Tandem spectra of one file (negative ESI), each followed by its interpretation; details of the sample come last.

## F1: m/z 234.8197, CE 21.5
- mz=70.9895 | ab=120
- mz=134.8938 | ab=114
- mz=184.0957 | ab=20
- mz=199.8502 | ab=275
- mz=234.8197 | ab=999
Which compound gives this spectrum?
Likely inorganic or metal-containing ion. (p = 0.65). tR 18 s.

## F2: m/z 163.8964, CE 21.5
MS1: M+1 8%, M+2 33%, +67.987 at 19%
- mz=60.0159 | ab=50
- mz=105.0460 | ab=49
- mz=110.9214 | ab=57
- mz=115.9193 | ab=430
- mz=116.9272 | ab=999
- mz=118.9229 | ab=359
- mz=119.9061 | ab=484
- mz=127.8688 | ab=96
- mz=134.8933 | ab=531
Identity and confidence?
Likely inorganic or metal-containing ion. (p = 0.80). tR 19 s.

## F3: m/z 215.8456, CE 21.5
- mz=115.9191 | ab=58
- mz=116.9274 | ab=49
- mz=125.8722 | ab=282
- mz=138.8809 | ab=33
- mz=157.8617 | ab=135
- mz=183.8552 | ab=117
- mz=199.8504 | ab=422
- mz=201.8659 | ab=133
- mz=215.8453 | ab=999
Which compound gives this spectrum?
Likely inorganic or metal-containing ion. (p = 0.80). tR 19 s.

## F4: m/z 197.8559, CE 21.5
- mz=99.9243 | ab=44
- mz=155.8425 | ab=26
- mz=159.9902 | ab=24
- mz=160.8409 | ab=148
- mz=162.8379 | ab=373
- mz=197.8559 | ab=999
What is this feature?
Likely inorganic or metal-containing ion. (p = 0.80) The spectrum may be mixed. tR 19 s.

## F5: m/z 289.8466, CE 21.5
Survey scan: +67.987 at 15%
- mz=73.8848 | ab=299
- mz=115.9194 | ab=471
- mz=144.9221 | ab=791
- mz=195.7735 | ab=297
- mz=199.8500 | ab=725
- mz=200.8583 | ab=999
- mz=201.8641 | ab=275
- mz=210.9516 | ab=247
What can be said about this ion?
Likely inorganic or metal-containing ion. (p = 0.80). tR 19 s.

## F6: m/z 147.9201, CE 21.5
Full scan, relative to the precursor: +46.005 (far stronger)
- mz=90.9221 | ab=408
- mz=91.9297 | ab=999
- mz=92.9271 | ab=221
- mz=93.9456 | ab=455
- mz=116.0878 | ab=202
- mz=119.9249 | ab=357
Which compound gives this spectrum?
Likely inorganic or metal-containing ion. (p = 0.80). tR 20 s.

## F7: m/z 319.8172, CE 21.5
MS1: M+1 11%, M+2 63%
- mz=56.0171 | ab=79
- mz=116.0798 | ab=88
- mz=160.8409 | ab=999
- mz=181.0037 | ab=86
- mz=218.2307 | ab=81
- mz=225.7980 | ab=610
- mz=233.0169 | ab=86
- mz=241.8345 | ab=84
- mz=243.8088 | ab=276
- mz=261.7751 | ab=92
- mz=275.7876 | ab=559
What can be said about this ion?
Likely inorganic or metal-containing ion. (p = 0.80). tR 20 s.

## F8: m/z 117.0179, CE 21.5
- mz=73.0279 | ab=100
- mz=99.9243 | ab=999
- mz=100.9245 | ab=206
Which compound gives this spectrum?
Likely inorganic or metal-containing ion. (p = 0.80) The spectrum may be mixed. tR 20 s.

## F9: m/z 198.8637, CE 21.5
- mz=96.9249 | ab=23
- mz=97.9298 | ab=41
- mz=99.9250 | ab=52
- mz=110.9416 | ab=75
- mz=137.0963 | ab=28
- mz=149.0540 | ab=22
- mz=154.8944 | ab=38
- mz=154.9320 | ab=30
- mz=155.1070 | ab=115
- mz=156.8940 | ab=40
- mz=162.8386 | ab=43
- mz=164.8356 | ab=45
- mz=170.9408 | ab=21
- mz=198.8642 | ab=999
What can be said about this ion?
Likely inorganic or metal-containing ion. A better scan would help confirm this. (p = 0.78) The spectrum may be mixed. tR 21 s.

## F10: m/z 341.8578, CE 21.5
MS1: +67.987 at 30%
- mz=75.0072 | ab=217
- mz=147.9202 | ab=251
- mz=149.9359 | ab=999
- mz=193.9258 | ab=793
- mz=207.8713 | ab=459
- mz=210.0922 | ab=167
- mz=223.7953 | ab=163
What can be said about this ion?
Likely inorganic or metal-containing ion. (p = 0.80). tR 21 s.

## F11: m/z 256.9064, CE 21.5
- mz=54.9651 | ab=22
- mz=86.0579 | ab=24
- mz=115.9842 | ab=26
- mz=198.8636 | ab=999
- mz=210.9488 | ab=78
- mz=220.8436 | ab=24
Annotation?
Likely inorganic or metal-containing ion. (p = 0.65). tR 21 s.

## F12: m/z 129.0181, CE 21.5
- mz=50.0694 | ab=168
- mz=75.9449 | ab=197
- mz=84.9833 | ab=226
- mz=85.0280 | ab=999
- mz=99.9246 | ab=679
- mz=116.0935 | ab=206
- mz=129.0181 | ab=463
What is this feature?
Likely inorganic or metal-containing ion. A better scan would help confirm this. (p = 0.78) The spectrum may be mixed. tR 21 s.

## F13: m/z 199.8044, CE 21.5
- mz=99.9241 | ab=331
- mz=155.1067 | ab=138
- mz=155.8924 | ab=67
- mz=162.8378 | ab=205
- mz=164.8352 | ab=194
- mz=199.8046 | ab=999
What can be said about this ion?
Likely inorganic or metal-containing ion. (p = 0.80) The spectrum may be mixed. tR 21 s.

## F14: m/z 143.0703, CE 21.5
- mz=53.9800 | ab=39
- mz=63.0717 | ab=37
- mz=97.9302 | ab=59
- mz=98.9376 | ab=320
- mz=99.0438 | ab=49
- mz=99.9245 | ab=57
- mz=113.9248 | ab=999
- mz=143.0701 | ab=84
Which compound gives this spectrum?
Likely inorganic or metal-containing ion. (p = 0.80) The spectrum may be mixed. tR 22 s.

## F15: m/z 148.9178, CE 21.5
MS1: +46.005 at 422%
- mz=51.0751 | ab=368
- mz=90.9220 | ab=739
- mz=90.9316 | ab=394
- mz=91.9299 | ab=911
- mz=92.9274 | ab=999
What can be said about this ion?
Likely inorganic or metal-containing ion. (p = 0.65). tR 22 s.

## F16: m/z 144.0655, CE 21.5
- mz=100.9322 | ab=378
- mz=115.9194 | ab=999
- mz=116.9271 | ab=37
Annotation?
Likely inorganic or metal-containing ion. (p = 0.80). tR 22 s.

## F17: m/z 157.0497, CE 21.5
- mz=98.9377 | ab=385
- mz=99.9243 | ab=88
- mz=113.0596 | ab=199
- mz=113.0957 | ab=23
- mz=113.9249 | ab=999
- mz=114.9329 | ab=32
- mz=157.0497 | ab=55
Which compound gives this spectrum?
Likely inorganic or metal-containing ion. (p = 0.80) The spectrum may be mixed. tR 22 s.

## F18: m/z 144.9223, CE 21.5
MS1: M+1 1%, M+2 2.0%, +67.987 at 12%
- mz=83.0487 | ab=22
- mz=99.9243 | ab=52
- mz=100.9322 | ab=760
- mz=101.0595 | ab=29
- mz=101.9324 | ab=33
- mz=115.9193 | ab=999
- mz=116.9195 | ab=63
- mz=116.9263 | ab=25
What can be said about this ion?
Likely inorganic or metal-containing ion. (p = 0.80). tR 23 s.

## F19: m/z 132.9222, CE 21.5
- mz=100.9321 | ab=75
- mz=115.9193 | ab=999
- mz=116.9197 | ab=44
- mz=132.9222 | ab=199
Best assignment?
Likely inorganic or metal-containing ion. A better scan would help confirm this. (p = 0.78). tR 23 s.

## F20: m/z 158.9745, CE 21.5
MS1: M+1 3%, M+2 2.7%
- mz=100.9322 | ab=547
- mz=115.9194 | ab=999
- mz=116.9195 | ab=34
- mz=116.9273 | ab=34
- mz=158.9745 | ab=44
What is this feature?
Likely inorganic or metal-containing ion. (p = 0.80). tR 23 s.

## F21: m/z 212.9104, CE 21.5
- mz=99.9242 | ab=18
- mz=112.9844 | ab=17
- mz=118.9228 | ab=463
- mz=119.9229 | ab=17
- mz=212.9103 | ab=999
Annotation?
Likely inorganic or metal-containing ion. (p = 0.80). tR 23 s.

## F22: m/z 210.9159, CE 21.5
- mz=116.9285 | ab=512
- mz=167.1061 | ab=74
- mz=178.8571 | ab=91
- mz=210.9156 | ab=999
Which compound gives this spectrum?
Likely inorganic or metal-containing ion. A better scan would help confirm this. (p = 0.78). tR 23 s.

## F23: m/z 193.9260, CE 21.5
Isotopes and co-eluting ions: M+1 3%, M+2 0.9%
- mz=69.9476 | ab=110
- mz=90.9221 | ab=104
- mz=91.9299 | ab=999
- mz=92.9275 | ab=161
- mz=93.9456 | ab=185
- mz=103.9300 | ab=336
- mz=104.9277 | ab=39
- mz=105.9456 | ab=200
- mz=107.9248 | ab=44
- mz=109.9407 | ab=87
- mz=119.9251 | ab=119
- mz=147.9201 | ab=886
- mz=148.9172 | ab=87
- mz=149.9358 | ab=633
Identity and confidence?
Likely inorganic or metal-containing ion. (p = 0.80). tR 24 s.

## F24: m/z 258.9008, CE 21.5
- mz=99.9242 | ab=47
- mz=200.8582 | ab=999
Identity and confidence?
Likely inorganic or metal-containing ion. A better scan would help confirm this. (p = 0.78). tR 24 s.

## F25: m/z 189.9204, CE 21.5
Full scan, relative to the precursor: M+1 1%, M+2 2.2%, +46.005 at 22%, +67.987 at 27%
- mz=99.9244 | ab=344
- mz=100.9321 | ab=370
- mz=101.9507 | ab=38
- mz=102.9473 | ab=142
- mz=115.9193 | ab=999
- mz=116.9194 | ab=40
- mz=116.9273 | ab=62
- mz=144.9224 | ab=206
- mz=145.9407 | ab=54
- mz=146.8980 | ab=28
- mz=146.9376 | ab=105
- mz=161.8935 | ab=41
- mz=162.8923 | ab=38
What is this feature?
Likely inorganic or metal-containing ion. (p = 0.80). tR 24 s.

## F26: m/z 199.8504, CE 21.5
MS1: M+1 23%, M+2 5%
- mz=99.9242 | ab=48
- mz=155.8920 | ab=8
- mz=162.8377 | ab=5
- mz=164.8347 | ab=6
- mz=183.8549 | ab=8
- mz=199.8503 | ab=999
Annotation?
Likely inorganic or metal-containing ion. (p = 0.65). tR 24 s.

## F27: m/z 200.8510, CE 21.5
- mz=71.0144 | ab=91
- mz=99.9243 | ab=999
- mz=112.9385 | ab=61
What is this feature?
Likely inorganic or metal-containing ion. A better scan would help confirm this. (p = 0.78) The spectrum may be mixed. tR 24 s.

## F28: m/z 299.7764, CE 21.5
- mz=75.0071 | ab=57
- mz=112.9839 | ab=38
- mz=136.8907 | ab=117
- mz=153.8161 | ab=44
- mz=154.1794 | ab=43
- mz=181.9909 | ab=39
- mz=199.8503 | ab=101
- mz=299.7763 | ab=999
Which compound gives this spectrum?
Likely inorganic or metal-containing ion. (p = 0.65). tR 25 s.

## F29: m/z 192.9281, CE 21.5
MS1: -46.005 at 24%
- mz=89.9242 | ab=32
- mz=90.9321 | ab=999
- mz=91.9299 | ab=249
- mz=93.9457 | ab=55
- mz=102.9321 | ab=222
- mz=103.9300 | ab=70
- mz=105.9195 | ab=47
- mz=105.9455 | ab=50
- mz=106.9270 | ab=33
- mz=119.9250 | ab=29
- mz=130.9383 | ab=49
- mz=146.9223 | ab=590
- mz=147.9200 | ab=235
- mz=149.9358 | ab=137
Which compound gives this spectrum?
Likely inorganic or metal-containing ion. (p = 0.80). tR 25 s.

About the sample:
Organism or sample type: Solanum lycopersicum
Mass spectrometer: Thermo Q Exactive Plus Orbitrap
Study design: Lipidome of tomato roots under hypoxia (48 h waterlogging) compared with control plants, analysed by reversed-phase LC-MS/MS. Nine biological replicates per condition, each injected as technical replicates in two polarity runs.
Method: C30 reversed phase, negative mode
Treatment: control (no waterlogging)
Extract: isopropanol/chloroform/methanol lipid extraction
Material: roots
Strain: Moneymaker
Project: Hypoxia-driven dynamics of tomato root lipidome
